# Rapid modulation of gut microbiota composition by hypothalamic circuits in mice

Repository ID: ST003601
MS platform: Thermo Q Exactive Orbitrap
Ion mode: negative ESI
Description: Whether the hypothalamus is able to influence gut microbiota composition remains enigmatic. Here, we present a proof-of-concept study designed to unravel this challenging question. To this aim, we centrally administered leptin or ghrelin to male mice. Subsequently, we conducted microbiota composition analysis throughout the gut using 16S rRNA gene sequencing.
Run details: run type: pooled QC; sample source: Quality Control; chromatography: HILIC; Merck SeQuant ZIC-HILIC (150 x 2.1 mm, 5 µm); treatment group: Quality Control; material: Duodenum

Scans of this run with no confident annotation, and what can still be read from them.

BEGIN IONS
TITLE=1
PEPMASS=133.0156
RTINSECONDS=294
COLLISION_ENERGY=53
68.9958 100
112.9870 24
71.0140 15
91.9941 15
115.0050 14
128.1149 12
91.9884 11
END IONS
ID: Fragments with one fitting formula: 71.0140 C3H3O2-. The spectrum may be mixed.

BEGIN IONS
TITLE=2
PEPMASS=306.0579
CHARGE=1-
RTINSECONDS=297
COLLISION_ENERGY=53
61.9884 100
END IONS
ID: Tentative formulas, best first: C9H12N3O9- (score 0.87, explains 65%).

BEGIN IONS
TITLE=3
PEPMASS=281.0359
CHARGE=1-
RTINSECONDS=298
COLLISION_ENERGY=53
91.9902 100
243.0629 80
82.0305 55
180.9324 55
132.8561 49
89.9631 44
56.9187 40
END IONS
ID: Best ion formula, uncertain: C9H12ClN2O6-. What was isolated is the M+2 isotope of that ion. Estimated probability 0.89.

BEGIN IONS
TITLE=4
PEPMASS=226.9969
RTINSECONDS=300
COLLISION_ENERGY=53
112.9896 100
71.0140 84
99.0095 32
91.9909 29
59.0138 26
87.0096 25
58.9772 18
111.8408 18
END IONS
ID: Reads as magnesium adduct ion (MgC8H8O4Cl-). Estimated probability 0.55.

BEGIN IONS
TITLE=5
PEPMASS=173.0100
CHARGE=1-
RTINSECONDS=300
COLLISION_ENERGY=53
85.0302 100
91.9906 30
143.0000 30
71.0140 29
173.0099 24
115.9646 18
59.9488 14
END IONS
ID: Ion C6H5O6-, likely [M-H]- of C6H6O6; structure open. Estimated probability 0.70.
Assigned peaks: 71.0140 C3H3O2- (C3H2O4 lost); 85.0302 C4H5O2- (C2O4 lost); 173.0099 precursor

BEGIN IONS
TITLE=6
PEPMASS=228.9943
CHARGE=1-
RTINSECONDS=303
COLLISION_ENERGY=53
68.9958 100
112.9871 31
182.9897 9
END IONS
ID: Best ion formula, uncertain: C4H3F6O4-. Estimated probability 0.84.
Assigned peaks: 68.9958 CF3- (C3H3F3O4 lost); 182.9897 C3HF6O2- (CH2O2 lost)

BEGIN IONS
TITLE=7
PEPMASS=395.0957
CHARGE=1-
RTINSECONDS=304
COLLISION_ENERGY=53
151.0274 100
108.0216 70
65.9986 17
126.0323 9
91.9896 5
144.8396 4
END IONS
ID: Not annotated.

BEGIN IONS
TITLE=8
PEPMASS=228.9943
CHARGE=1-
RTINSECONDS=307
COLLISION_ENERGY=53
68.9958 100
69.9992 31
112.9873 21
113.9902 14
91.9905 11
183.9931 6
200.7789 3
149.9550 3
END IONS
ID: Composition C4H3F6O4-; not identified further. Class: Organooxygen compounds. A better scan would help confirm this. Estimated probability 0.97.
Assigned peaks: 68.9958 CF3- (C3H3F3O4 lost)

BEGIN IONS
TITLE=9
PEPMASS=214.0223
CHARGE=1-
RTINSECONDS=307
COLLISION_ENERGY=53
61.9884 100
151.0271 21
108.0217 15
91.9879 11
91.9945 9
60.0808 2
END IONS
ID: Best ion formula, uncertain: C5H4N5O5-. Estimated probability 0.78.

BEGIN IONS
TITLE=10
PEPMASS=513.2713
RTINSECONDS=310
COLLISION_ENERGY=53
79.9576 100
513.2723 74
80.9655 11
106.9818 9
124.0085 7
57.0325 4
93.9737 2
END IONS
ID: Ion C26H42NO7S-, likely [M-H]- of C26H43NO7S; structure open. Class: Steroids and steroid derivatives. What was isolated is the M+1 isotope of that ion. Estimated probability 0.86.

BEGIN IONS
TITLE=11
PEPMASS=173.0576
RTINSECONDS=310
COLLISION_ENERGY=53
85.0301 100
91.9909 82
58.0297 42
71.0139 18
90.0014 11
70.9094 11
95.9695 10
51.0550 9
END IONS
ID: Fragments with one fitting formula: 85.0301 C4H5O2-, 71.0139 C3H3O2-, 58.0297 C2H4NO-. The spectrum may be mixed.

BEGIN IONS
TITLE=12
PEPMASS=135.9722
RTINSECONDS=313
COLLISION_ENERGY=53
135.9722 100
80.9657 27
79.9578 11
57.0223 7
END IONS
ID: Reads as inorganic or metal-containing ion. A better scan would help confirm this. Estimated probability 0.78.

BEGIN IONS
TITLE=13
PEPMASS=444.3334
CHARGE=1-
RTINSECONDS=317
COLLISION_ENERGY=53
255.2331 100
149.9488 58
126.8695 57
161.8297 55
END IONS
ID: Best ion formula, uncertain: C24H46NO6-. Some main peaks are unassigned, so the spectrum may be mixed.

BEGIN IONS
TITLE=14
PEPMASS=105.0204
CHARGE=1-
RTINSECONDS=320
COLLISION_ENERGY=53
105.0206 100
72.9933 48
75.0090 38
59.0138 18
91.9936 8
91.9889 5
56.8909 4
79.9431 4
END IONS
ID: Losses from the precursor: CH2O to 75.0090, CH4O to 72.9933. Fragments with one fitting formula: 75.0090 C2H3O3-, 72.9933 C2HO3-, 59.0138 C2H3O2-.

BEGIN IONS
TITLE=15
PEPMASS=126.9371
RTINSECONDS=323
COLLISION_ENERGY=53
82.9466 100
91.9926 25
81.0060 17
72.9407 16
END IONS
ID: Reads as inorganic or metal-containing ion. Estimated probability 0.65.

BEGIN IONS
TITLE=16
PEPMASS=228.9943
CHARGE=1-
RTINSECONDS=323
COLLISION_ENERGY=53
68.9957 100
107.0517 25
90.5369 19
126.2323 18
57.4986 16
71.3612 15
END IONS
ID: Composition C4H3F6O4-; not identified further. A better scan would help confirm this. Estimated probability 0.97.
Assigned peaks: 68.9957 CF3- (C3H3F3O4 lost)

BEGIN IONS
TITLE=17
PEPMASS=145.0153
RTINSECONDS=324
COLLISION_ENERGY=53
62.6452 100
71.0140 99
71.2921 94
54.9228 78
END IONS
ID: Reads as inorganic or metal-containing ion. A better scan would help confirm this. Estimated probability 0.78.

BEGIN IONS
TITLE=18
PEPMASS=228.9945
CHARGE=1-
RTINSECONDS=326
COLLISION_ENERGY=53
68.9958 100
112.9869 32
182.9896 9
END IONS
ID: Best ion formula, uncertain: C4H3F6O4-. Estimated probability 0.84.
Assigned peaks: 68.9958 CF3- (C3H3F3O4 lost); 182.9896 C3HF6O2- (CH2O2 lost)

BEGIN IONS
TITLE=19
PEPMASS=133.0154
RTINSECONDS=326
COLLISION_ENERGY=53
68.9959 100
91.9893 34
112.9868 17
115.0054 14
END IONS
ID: Best ion formula, uncertain: C5HN4O-. A better scan would help confirm this. Some main peaks are unassigned, so the spectrum may be mixed. The spectrum may be mixed.
